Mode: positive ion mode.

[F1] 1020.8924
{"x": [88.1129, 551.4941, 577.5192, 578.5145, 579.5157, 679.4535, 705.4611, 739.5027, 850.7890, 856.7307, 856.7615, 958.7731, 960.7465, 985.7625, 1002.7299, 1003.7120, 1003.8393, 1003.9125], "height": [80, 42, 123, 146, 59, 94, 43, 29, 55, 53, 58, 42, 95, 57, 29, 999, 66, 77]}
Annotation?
Ion formula probably C66H118NO6+. It comes off at 10.5 min.

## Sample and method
Run type: pooled QC
Method: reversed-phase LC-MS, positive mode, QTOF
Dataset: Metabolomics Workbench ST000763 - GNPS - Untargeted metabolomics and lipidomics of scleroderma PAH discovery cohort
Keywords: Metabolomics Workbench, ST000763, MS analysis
